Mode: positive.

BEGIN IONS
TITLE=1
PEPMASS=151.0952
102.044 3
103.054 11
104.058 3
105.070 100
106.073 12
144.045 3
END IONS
Unassigned. tR 169 s.

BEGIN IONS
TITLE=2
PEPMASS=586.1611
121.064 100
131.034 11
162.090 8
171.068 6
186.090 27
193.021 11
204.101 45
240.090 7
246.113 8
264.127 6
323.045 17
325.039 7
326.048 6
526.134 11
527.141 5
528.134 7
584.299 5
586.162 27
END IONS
Tentative formulas, best first: C29H27F3N3O5S+, score 0.33. tR 224 s.

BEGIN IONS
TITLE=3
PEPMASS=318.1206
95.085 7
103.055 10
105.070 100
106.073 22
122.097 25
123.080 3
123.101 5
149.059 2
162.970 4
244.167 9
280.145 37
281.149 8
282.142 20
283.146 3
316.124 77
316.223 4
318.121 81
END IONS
Ion formula probably C16H24Cl2NO+. The selected precursor is its M+2 isotope peak. tR 270 s.

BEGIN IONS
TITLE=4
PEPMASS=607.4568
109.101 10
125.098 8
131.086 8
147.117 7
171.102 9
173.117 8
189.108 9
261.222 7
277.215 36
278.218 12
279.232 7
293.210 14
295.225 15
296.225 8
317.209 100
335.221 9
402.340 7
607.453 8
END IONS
Ion formula probably C36H63O7+. tR 345 s.
Peak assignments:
109.101 C8H13+
131.086 C10H11+
147.117 C11H15+
171.102 C9H15O3+
173.117 C9H17O3+
261.222 C18H29O+
277.215 C18H29O2+
279.232 C18H31O2+
293.210 C18H29O3+
295.225 C18H31O3+
317.209 C20H29O3+
335.221 C20H31O4+
607.453 precursor

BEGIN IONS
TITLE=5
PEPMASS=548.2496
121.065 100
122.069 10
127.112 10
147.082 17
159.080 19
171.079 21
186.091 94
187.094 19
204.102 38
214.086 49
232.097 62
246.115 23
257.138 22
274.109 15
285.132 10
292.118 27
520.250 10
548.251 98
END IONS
Unassigned. tR 374 s.

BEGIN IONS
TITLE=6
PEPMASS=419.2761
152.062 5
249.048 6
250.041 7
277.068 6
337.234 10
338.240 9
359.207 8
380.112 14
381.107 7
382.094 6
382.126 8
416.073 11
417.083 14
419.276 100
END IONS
Ion formula probably C23H40NaO5+. A better scan would help confirm this. tR 384 s.

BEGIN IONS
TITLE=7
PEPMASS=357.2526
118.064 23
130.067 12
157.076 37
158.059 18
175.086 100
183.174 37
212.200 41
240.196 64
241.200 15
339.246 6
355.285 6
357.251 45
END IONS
Small ions: 157.076 C10H9N2+. Tentative formulas, best first: C22H33N2O2+, score 0.48. tR 396 s.

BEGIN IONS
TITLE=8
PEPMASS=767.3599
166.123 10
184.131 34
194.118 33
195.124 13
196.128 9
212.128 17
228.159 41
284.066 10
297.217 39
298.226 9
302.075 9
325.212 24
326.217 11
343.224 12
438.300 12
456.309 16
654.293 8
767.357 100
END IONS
[M+H]+ of C37H59BrN4O8; a weak lead is Veraguamide A, CCC(C)C1OC(=O)C(C(C)C)N(C)C(=O)C(C(C)C)N=C(O)C(C)C(CCCC#CBr)OC(=O)C(C(C)C)N(C)C(=O)C2CCCN2C1=O or something close to it. tR 403 s.
Peak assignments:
166.123 C10H16NO+
194.118 C11H16NO2+
195.124 C9H15N4O+
196.128 C6H18N3O4+
212.128 C11H18NO3+
228.159 C12H22NO3+
297.217 C16H29N2O3+
302.075 C13H21BrNO2+
325.212 C17H29N2O4+
438.300 C28H40NO3+
654.293 C35H49BrN3O4+
767.357 precursor
Chance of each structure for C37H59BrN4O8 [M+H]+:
Veraguamide A, CCC(C)C1OC(=O)C(C(C)C)N(C)C(=O)C(C(C)C)N=C(O)C(C)C(CCCC#CBr)OC(=O)C(C(C)C)N(C)C(=O)C2CCCN2C1=O (0.40)
Odobromoamide, CCC(C)C1C(=O)OC(C(C)C)C(=O)N2CCCC2C(=O)N(C)C(C(C)C)C(=O)OC(CCCC#CBr)C(C)C(=O)NC(C(C)C)C(=O)N1C (0.15)
not listed (0.45)

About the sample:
Organism or sample type: Cyanobacteria
Mass spectrometer: maXis
Study: Cyanobacteria Plate 32 33 34
Repository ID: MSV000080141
